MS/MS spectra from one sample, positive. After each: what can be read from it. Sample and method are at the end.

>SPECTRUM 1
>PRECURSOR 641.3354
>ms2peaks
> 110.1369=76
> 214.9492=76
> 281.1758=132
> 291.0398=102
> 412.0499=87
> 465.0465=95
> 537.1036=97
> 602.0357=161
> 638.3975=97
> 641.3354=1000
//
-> Ion formula probably C27H54NaO15+. Another ion of the same compound would help confirm this. Elutes at 3.2 min.

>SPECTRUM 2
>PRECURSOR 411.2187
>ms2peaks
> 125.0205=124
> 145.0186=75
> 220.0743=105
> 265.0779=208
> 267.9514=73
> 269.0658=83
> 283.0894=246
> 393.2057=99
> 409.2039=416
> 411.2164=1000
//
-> Mass differences fit H2O to 393.2057. Elutes at 3.5 min.

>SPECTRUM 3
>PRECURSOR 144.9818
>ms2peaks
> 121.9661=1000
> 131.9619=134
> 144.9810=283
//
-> Likely inorganic or metal-containing ion. A better scan would help confirm this. Elutes at 3.0 min.

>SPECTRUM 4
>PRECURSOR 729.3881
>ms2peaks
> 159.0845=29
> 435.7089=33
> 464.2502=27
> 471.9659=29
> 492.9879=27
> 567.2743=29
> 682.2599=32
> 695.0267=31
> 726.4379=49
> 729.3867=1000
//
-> Ion formula probably C31H62NaO17+. Another ion of the same compound would help confirm this. Elutes at 3.4 min.

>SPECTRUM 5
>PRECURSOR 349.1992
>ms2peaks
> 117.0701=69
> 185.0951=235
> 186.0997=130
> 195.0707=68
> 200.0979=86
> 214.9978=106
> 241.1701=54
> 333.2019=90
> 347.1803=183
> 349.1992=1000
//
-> Ion formula probably C20H29O5+. A better scan would help confirm this. Elutes at 3.8 min.

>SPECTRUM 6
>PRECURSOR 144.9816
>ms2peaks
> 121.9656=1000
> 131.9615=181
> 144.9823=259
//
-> Likely inorganic or metal-containing ion. Elutes at 3.2 min.

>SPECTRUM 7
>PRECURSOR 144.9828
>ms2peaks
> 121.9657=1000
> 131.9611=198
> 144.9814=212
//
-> Likely inorganic or metal-containing ion. Elutes at 4.1 min.

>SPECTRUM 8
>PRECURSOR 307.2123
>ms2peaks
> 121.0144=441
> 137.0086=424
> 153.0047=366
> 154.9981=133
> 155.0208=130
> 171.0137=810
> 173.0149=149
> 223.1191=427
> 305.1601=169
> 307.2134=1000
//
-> Unassigned. Elutes at 3.3 min.

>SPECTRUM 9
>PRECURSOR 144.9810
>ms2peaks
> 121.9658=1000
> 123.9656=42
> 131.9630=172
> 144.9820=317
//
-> Likely inorganic or metal-containing ion. Elutes at 3.1 min.

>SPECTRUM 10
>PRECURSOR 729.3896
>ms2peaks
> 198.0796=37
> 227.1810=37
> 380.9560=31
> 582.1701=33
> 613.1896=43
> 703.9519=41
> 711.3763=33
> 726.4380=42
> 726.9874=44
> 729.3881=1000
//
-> Ion formula probably C31H62NaO17+. Another ion of the same compound would help confirm this. Elutes at 3.4 min.

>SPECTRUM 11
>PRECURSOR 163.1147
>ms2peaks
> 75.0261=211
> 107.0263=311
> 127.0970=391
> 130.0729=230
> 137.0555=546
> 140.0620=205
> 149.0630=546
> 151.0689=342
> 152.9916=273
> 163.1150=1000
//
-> No confident match or formula. Elutes at 3.5 min.

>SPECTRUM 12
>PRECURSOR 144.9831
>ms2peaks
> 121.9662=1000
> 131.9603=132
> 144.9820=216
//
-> Likely inorganic or metal-containing ion. Elutes at 3.2 min.

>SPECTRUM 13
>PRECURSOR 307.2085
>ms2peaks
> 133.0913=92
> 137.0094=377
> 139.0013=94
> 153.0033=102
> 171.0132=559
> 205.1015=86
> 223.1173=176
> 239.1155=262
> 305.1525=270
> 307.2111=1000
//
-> No confident match or formula. Elutes at 3.1 min.

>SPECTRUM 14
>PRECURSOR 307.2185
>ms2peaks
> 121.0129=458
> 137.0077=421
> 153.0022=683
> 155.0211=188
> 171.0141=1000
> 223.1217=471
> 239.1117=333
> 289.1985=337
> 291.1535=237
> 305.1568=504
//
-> Unknown. Elutes at 3.1 min.

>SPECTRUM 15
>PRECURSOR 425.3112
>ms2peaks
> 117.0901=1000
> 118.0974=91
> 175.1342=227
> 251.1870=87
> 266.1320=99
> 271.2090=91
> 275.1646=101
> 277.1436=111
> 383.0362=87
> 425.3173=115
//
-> [M+H]+ of C21H44O8, probably PPG (7), CC(O)COC(C)COC(C)COC(C)COC(C)COC(C)COC(C)CO. Elutes at 4.1 min.
Structure candidates for C21H44O8 [M+H]+, most likely first: 80% PPG (7), CC(O)COC(C)COC(C)COC(C)COC(C)COC(C)COC(C)CO; 20% other
Annotated peaks: 117.0901 C6H13O2+

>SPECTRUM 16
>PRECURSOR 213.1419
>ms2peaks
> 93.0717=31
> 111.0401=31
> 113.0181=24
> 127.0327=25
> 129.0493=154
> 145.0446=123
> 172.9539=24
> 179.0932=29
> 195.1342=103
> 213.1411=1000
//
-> Unknown. Elutes at 3.6 min.

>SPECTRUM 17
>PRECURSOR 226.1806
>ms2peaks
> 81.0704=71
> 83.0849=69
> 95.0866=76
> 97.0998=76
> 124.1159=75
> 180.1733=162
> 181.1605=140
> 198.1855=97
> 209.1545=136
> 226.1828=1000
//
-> Mass differences fit NH3 to 209.1545, CO to 198.1855. Small ions: 83.0849 C6H11+, 81.0704 C6H9+. Elutes at 4.1 min.

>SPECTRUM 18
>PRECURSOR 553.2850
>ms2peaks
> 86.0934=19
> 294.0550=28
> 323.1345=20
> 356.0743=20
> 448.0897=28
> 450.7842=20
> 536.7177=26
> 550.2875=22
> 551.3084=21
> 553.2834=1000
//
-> Ion formula probably C23H46NaO13+. Another ion of the same compound would help confirm this. Elutes at 3.1 min.

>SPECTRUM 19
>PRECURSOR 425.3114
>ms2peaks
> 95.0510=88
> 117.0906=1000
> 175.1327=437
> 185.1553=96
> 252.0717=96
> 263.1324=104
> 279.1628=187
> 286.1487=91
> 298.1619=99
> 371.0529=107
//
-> [M+H]+ of C21H44O8, probably PPG (7), CC(O)COC(C)COC(C)COC(C)COC(C)COC(C)COC(C)CO. Elutes at 4.1 min.
Structure candidates for C21H44O8 [M+H]+, most likely first: 79% PPG (7), CC(O)COC(C)COC(C)COC(C)COC(C)COC(C)COC(C)CO; 21% other
Annotated peaks: 117.0906 C6H13O2+; 175.1327 C9H19O3+

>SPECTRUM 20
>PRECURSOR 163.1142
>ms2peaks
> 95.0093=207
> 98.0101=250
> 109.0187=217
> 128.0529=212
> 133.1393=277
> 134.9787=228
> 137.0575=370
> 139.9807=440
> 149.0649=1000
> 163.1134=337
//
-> No confident match or formula. Elutes at 3.6 min.

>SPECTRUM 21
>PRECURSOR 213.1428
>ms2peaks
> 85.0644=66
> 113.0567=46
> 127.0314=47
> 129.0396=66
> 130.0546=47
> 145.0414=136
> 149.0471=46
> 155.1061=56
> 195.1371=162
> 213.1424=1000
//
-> Not annotated. Elutes at 3.5 min.

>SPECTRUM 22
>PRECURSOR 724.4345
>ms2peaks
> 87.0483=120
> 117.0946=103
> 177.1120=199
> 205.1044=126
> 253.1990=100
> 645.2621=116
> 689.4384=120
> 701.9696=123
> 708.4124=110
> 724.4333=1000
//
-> Ion formula probably C31H66NO17+. A better scan would help confirm this. Elutes at 3.4 min.

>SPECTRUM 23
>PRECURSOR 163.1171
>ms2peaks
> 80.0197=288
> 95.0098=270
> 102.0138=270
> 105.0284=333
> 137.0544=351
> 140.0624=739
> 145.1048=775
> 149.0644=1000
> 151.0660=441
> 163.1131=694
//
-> No annotation. Elutes at 3.6 min.

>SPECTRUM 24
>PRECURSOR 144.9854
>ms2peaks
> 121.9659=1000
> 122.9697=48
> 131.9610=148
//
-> Ion formula probably C5H2N2NaS+. Much of the strong signal is not assigned to this ion. Elutes at 3.2 min.

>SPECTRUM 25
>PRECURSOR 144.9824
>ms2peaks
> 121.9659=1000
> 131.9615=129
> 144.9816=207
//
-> Likely inorganic or metal-containing ion. Elutes at 3.2 min.

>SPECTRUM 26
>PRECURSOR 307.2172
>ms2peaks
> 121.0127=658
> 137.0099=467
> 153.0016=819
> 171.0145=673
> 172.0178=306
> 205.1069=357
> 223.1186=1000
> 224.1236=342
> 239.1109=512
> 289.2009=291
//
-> Unknown. Elutes at 3.2 min.

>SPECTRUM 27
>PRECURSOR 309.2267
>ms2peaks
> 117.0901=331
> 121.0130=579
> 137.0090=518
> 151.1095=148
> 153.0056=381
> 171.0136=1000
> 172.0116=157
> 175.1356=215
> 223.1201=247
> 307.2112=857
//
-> Ion formula probably C15H33O6+. The call may need more than this one scan. Elutes at 3.4 min.

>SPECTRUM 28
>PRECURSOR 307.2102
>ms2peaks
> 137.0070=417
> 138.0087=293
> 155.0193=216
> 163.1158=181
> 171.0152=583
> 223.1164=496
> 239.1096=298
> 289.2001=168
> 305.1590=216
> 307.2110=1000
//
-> Mass differences fit H2O to 289.2001. Elutes at 3.3 min.

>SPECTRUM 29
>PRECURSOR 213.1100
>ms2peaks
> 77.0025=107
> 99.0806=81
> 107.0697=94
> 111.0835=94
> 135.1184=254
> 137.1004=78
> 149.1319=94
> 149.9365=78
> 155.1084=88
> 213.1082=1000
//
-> Small ions: 107.0697 C4H11O3+, 99.0806 C6H11O+. Elutes at 3.1 min.

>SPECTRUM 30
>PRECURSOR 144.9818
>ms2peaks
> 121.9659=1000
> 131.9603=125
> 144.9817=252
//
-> Likely inorganic or metal-containing ion. Elutes at 4.0 min.

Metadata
Mass spectrometer: maXis
Study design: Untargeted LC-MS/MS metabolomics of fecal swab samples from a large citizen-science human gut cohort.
Sample metadata: run type: blank
Title: AmericanGut3K dataset
Accession: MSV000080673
